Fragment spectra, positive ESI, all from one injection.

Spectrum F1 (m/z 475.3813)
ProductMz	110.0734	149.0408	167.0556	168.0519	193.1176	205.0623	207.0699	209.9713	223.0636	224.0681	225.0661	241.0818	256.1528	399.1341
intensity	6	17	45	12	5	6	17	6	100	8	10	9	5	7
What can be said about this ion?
Likely siloxane background ion. Estimated probability 0.95. RT = 4.8 min

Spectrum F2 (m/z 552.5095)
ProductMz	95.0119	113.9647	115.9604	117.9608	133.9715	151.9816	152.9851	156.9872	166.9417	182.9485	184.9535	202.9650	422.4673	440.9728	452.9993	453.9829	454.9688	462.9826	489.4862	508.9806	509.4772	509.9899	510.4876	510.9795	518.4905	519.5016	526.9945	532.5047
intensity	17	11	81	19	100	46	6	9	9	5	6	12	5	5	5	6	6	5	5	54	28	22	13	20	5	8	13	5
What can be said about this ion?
Likely inorganic or metal-containing ion. Estimated probability 0.80. RT = 13.7 min

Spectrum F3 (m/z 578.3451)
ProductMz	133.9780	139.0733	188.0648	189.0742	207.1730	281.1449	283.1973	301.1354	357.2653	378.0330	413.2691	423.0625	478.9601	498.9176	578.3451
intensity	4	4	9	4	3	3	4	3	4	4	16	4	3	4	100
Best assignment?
Likely formula C33H49NO6 ([M+Na]+, ion C33H49NNaO6+). RT = 5.4 min

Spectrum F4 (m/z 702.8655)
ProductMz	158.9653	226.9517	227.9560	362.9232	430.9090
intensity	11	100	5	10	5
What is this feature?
Tentative formulas, best first: C14H15BrCl2N2NaO20+ 0.71. Top candidate: [M+Na]+ of C14H15BrCl2N2O20. RT = 13.2 min

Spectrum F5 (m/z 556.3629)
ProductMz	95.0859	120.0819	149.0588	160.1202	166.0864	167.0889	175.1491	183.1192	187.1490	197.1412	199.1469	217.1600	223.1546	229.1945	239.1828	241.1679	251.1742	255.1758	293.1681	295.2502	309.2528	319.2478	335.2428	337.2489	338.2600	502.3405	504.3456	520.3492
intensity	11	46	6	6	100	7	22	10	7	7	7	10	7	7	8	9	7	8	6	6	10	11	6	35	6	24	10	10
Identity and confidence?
[M+H]+ of C33H49NO6; probably Phe-CA, CC(CCC(=O)NC(Cc1ccccc1)C(=O)O)C1CCC2C3C(O)CC4CC(O)CCC4(C)C3CC(O)C12C or a near isomer. Likely class: Steroids and steroid derivatives. Estimated probability 0.76. RT = 5.4 min.
Assigned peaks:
- m/z 95.0859 C7H11+
- m/z 120.0819 C8H10N+
- m/z 166.0864 C9H12NO2+
- m/z 175.1491 C13H19+
- m/z 187.1490 C14H19+
- m/z 217.1600 C15H21O+
- m/z 223.1546 C10H23O5+
- m/z 255.1758 C18H23O+
- m/z 319.2478 C17H35O5+
- m/z 335.2428 C17H35O6+
- m/z 504.3456 C30H48O6+•
Ranked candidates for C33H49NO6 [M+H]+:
- Phe-CA, CC(CCC(=O)NC(Cc1ccccc1)C(=O)O)C1CCC2C3C(O)CC4CC(O)CCC4(C)C3CC(O)C12C 21%
- Phe-gMCA, CC(CCC(=O)NC(Cc1ccccc1)C(=O)O)C1CCC2C3C(O)C(O)C4CC(O)CCC4(C)C3CCC12C (in silico) 3%
- not listed 76%

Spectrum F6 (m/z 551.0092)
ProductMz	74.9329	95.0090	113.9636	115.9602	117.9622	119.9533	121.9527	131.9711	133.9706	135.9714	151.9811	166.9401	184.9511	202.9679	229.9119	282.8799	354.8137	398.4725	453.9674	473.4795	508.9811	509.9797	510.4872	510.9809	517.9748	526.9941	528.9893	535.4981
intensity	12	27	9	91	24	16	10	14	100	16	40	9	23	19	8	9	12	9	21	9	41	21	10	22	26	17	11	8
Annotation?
Likely inorganic or metal-containing ion. Estimated probability 0.65. RT = 13.3 min

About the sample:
Mass spectrometer: maXis
Study design: Newly discovered amino acid conjugated bile acids produced by the microbiome are characterised.
Run type: standard
Material: muricholic acid phenylalanine conjugate standard
Dilution: 1 in 50
Study: Novel Conjugate Bile Acids
Tags: bile acids, microbiome
MassIVE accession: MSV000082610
